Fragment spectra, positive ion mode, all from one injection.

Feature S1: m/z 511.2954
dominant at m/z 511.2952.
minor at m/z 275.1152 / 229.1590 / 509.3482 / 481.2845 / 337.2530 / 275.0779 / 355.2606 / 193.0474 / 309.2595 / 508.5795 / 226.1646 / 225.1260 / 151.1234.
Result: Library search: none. No formula scored well. Neutral losses: CH2O to 481.2845. Small ions: 151.1234 C9H15N2+. RT 480 s.

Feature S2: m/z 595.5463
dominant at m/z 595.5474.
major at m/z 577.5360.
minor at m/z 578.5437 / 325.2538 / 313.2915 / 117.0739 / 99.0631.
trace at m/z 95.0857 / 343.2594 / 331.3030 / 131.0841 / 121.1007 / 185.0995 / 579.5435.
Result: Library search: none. Ranked ion formulas (unconfirmed): C38H75O2S+ (score 0.11, explains 65%). Neutral losses: H2O to 577.5360. Small ions: 95.0857 C7H11+. RT 471 s.

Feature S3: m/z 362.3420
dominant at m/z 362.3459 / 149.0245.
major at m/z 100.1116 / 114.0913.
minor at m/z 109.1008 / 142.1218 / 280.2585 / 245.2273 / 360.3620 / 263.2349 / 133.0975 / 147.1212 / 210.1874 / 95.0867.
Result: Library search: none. No formula scored well. Small ions: 100.1116 C6H14N+, 95.0867 C7H11+. RT 482 s.

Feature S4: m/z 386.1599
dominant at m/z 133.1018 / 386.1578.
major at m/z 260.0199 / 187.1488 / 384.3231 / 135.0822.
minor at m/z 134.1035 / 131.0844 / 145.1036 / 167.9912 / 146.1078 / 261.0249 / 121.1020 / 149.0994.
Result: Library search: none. No formula scored well. Small ions: 133.1018 C10H13+, 121.1020 C9H13+. RT 458 s.

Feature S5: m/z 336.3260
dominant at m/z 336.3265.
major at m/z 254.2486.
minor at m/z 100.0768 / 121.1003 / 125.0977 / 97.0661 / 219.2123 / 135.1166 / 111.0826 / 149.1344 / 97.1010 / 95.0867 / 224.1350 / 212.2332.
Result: Best ion formula, uncertain: C22H42NO+. RT 474 s.

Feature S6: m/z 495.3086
dominant at m/z 495.3079 [precursor] / 355.2219 [C21H32NaO3+ (loss of C8H12O2)].
minor at m/z 356.2289 / 213.0794.
trace at m/z 155.0190 / 451.3387 / 441.2243 / 282.2819 / 310.1172 / 381.1915 / 203.1443 [C14H19O+] / 493.2840 / 118.9980 [C3H3O5+] / 211.0926 [C9H16NaO4+].
Result: C29H44NaO5+; most likely C29H44O5 as [M+Na]+. No structure assigned. A better scan would help confirm this. RT 478 s.

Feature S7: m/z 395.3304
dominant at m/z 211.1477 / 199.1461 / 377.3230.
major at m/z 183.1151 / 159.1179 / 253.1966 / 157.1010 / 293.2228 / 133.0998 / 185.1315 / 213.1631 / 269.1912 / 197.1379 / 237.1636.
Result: Best ion formula, uncertain: C28H43O+. RT 484 s.

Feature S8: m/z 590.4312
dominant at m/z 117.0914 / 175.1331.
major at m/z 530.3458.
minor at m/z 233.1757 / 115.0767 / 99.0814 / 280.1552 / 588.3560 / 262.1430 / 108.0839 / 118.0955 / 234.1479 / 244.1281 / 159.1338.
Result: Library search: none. No formula scored well. Small ions: 115.0767 C6H11O2+, 99.0814 C6H11O+. RT 458 s.

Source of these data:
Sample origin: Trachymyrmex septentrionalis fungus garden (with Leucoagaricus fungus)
Instrument: maXis
Latitude and longitude as deposited: 33.08 N, 81.77 W
Extract: dichloromethane-methanol 2:1
Setting: Georgia (colony collection site)
Method: UPLC C18 reversed phase, maXis Q-TOF, ESI positive
Material: fungus garden
Health: healthy
Study: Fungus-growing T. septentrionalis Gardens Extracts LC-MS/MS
